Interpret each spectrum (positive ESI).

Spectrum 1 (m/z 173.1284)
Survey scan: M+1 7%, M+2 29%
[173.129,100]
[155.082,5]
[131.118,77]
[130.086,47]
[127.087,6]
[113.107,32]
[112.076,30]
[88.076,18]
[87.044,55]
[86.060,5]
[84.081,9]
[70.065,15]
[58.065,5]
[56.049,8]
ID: [M+H]+ of C8H16N2O2; a weak lead is 1-[4-(2-hydroxyethyl)piperazin-1-yl]ethanone, CC(=O)N1CCN(CCO)CC1 or something close to it. RT = 9.6 min CE 35.
Assigned peaks: m/z 56.049 C3H6N+ (C5H11NO2 lost); m/z 58.065 C3H8N+ (C5H9NO2 lost); m/z 70.065 C4H8N+ (C4H9NO2 lost); m/z 84.081 C5H10N+ (C3H7NO2 lost); m/z 86.060 C4H8NO+ (C4H9NO lost); m/z 87.044 C4H7O2+ (C4H10N2 lost); m/z 88.076 C4H10NO+ (C4H7NO lost); m/z 112.076 C6H10NO+ (C2H7NO lost); m/z 113.107 C6H13N2+ (C2H4O2 lost); m/z 127.087 C6H11N2O+ (C2H6O lost); m/z 130.086 C6H12NO2+ (C2H5N lost); m/z 131.118 C6H15N2O+ (C2H2O lost); m/z 173.129 C8H17N2O2+ (precursor)
Candidates for C8H16N2O2 [M+H]+, with the chance of each: 1-[4-(2-hydroxyethyl)piperazin-1-yl]ethanone, CC(=O)N1CCN(CCO)CC1 (40%); 2-piperazin-1-ylethyl acetate, CC(=O)OCCN1CCNCC1 (11%); something else (49%)

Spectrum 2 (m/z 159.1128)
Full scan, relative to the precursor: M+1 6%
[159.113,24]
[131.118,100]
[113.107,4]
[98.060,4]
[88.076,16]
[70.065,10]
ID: Likely 4-(2-hydroxyethyl)piperazine-1-carbaldehyde, O=CN1CCN(CCO)CC1 (C7H14N2O2, [M+H]+). RT = 9.6 min CE 35.
Assigned peaks: m/z 70.065 C4H8N+ (C3H7NO2 lost); m/z 88.076 C4H10NO+ (C3H5NO lost); m/z 98.060 C5H8NO+ (C2H7NO lost); m/z 113.107 C6H13N2+ (CH2O2 lost); m/z 131.118 C6H15N2O+ (CO lost); m/z 159.113 C7H15N2O2+ (precursor)
Candidates for C7H14N2O2 [M+H]+, with the chance of each: 4-(2-hydroxyethyl)piperazine-1-carbaldehyde, O=CN1CCN(CCO)CC1 (74%); 1-(2-hydroxyethyl)-3-methylpiperazin-2-one, CC1NCCN(CCO)C1=O (3%); something else (23%)

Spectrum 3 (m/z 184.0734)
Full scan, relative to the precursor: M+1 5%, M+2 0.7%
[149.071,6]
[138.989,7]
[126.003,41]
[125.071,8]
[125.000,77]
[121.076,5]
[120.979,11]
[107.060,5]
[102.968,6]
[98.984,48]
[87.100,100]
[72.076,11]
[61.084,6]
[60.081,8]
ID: Composition C5H15NO4P+; not identified further. Some main peaks are unassigned, so the spectrum may be mixed. RT = 9.6 min CE 35.

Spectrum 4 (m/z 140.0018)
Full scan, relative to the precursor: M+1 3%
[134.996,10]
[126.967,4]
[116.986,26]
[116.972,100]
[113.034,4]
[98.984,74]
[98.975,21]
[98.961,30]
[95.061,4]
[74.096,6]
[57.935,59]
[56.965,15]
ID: Reads as inorganic or metal-containing ion. RT = 9.6 min CE 35.

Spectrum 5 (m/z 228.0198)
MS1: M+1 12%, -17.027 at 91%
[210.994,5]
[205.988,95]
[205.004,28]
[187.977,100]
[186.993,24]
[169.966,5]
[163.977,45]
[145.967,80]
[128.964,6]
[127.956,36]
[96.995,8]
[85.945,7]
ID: Reads as inorganic or metal-containing ion. RT = 9.6 min CE 35.

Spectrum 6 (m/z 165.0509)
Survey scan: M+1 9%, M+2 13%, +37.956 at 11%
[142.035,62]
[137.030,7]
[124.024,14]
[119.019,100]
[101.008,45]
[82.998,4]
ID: Probably not a sample metabolite as such: magnesium adduct ion, MgC6H9N2O2+. RT = 9.7 min CE 35.

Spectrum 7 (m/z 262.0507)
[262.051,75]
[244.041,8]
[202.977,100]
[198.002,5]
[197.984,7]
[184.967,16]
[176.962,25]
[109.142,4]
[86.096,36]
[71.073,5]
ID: Mass differences fit C3H9N to 202.977. Candidate ion formulas, none certain: C10H14Cl2N3O+, score 0.45; C9H14ClN3O2P+, score 0.21; C6H17NO6PS+, score 0.16. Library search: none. RT = 9.7 min CE 35.

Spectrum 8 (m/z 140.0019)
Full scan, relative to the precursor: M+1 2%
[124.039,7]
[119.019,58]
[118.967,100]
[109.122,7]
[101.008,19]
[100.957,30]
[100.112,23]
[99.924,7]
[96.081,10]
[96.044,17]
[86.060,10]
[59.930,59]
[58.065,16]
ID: Reads as inorganic or metal-containing ion. A better scan would help confirm this. RT = 9.7 min CE 35.

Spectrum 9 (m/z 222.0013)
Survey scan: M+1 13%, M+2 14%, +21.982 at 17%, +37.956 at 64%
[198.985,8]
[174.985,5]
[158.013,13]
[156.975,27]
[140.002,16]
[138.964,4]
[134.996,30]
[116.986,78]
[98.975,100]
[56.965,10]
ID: Reads as inorganic or metal-containing ion. RT = 9.7 min CE 35.

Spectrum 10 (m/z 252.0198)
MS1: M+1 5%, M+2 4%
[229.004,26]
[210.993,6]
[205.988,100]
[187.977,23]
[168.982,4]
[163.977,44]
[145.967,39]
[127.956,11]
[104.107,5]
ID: Reads as inorganic or metal-containing ion. RT = 9.7 min CE 35.

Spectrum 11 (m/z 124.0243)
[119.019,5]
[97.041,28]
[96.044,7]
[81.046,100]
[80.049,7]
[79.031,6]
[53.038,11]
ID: No formula scored well. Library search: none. The spectrum may be mixed. RT = 9.7 min CE 35.

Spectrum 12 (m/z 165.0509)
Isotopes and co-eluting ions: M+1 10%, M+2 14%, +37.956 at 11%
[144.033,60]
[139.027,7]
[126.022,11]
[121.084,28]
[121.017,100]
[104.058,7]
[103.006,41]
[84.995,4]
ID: Probably not a sample metabolite as such: magnesium adduct ion, MgC6H9N2O2+. A better scan would help confirm this. RT = 9.7 min CE 35.

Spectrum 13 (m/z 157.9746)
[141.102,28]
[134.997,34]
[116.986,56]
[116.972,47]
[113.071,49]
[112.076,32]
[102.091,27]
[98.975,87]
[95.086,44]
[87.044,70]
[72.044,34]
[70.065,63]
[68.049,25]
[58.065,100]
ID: No formula scored well. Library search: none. The spectrum may be mixed. RT = 9.7 min CE 35.

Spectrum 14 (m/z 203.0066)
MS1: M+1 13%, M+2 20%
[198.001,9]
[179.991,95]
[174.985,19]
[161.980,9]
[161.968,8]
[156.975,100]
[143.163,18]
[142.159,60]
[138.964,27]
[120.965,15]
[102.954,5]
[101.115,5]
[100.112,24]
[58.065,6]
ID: No formula scored well. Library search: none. RT = 9.7 min CE 35.

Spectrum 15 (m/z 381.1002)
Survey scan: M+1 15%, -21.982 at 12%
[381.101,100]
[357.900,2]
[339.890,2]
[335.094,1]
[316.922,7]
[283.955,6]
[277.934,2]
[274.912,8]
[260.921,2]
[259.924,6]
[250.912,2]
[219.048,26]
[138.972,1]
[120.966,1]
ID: [M+Na]+ of C12H22O12: Lactobionic acid, O=C(O)C(O)C(O)C(OC1OC(CO)C(O)C(O)C1O)C(O)CO, or an isomer much like it. RT = 9.7 min CE 35.

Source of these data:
Source: Homo sapiens
Acquired on: Thermo Orbitrap Fusion Lumos Tribrid
Method: HILIC positive mode
Material: pre-infusion CD19 CAR-T cells
Clinical group: leukemia
This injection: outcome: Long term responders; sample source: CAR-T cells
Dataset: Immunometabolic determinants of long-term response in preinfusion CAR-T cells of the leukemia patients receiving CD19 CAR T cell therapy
